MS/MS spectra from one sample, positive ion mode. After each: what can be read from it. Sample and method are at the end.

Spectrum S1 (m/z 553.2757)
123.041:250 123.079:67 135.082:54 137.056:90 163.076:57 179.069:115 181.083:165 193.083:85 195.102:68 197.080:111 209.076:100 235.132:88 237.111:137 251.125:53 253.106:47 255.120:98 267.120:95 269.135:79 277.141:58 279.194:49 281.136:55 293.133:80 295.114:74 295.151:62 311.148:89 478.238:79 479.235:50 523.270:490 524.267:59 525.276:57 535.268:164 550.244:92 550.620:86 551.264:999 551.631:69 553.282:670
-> Candidate ion formulas, none certain: C30H42NaO8+, score 0.14. Neutral losses: H2O to 535.268. By mass alone: 135.082 C9H11O+. Elutes at 472 s.

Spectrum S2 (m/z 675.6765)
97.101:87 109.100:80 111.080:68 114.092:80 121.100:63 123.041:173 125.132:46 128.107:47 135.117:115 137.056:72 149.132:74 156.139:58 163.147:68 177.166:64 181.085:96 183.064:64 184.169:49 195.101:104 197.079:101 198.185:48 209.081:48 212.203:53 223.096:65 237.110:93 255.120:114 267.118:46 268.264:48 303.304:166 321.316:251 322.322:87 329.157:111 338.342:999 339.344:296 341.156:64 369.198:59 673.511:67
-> Ion formula probably C44H87N2O2+. (p = 0.58). Elutes at 546 s.
Annotated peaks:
- 97.101 C7H13+
- 109.100 C8H13+
- 111.080 C7H11O+
- 114.092 C6H12NO+
- 121.100 C9H13+
- 125.132 C9H17+
- 128.107 C7H14NO+
- 135.117 C10H15+
- 149.132 C11H17+
- 156.139 C9H18NO+
- 163.147 C12H19+
- 184.169 C11H22NO+
- 198.185 C12H24NO+
- 268.264 C17H34NO+
- 303.304 C22H39+
- 321.316 C22H41O+
- 338.342 C22H44NO+

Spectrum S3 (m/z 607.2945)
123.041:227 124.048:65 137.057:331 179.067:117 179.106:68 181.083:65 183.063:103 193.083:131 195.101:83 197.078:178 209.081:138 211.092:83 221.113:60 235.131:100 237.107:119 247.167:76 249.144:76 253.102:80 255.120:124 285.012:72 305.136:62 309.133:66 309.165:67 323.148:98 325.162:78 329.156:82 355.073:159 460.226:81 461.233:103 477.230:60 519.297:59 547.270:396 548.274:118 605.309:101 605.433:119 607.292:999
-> Ion formula probably C36H39N4O5+. This scan alone may not settle the call. (p = 0.73). Elutes at 527 s.
Annotated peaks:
- 221.113 C8H17N2O5+
- 247.167 C11H23N2O4+
- 249.144 C10H21N2O5+
- 253.102 C20H13+
- 309.133 C17H17N4O2+
- 309.165 C24H21+
- 329.156 C23H21O2+
- 355.073 C21H11N2O4+
- 547.270 C34H35N4O3+ loss of C2H4O2
- 607.292 C36H39N4O5+ precursor

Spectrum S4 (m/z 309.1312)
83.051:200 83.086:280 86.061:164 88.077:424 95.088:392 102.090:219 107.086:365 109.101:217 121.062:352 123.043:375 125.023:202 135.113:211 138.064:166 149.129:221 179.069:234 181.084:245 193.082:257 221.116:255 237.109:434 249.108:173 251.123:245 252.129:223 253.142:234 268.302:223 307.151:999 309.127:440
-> Ion formula probably C14H22NaO6+. This scan alone may not settle the call. (p = 0.73). Elutes at 542 s.
Annotated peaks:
- 83.086 C6H11+
- 107.086 C8H11+
- 109.101 C8H13+
- 125.023 C6H5O3+
- 221.116 C11H18NaO3+ loss of C3H4O3
- 249.108 C12H18NaO4+ loss of C2H4O2

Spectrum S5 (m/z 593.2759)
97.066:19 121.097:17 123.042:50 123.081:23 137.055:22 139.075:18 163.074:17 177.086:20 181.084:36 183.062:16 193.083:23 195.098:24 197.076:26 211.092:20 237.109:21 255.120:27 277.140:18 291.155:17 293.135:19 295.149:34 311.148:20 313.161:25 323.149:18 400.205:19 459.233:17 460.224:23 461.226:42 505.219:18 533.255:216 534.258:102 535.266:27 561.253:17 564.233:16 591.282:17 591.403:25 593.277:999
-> Ion formula probably C32H42NaO9+. This scan alone may not settle the call. (p = 0.68). Elutes at 486 s.
Annotated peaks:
- 123.081 C8H11O+
- 139.075 C8H11O2+
- 277.140 C14H22NaO4+
- 291.155 C15H24NaO4+
- 593.277 C32H42NaO9+ precursor

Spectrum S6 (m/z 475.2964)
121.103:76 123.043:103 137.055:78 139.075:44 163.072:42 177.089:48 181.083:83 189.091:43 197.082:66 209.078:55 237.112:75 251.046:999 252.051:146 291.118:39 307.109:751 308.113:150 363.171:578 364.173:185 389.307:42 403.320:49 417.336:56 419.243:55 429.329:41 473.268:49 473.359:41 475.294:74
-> [M+H]+ of C28H43O4P; best candidate, uncertain: bis(2,4-ditert-butylphenyl) hydrogen phosphate, CC(C)(C)c1ccc(OP(=O)(O)Oc2ccc(C(C)(C)C)cc2C(C)(C)C)c(C(C)(C)C)c1. (p = 0.68). Elutes at 474 s.
Structure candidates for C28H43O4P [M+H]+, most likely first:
- bis(2,4-ditert-butylphenyl) hydrogen phosphate, CC(C)(C)c1ccc(OP(=O)(O)Oc2ccc(C(C)(C)C)cc2C(C)(C)C)c(C(C)(C)C)c1, p=0.68
- other, p=0.32
Annotated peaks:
- 251.046 C12H12O4P+
- 307.109 C16H20O4P+
- 363.171 C20H28O4P+
- 475.294 C28H44O4P+ precursor

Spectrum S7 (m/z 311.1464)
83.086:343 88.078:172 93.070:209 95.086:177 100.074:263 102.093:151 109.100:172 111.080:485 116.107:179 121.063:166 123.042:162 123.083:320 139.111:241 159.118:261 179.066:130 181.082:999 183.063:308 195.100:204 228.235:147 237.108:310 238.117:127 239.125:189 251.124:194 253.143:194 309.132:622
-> Ion formula probably C14H24NaO6+. This scan alone may not settle the call. (p = 0.82). Elutes at 551 s.
Annotated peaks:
- 83.086 C6H11+
- 93.070 C7H9+
- 95.086 C7H11+
- 111.080 C7H11O+
- 139.111 C9H15O+
- 239.125 C11H20NaO4+ loss of C3H4O2
- 251.124 C12H20NaO4+ loss of C2H4O2

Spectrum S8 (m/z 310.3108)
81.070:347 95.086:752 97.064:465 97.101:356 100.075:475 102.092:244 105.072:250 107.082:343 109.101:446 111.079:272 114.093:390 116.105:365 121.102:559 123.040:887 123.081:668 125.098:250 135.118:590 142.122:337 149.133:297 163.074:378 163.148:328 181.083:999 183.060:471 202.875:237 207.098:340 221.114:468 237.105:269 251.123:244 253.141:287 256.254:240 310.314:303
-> Ion formula probably C20H40NO+. This scan alone may not settle the call. Elutes at 548 s.

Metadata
Species: Ceratotherium simum simum
MS platform: maXis
Preparation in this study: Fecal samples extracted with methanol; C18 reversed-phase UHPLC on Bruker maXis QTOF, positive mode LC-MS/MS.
Sample: material: feces; extract: methanol; method: C18 UHPLC, Bruker maXis QTOF, positive mode
Data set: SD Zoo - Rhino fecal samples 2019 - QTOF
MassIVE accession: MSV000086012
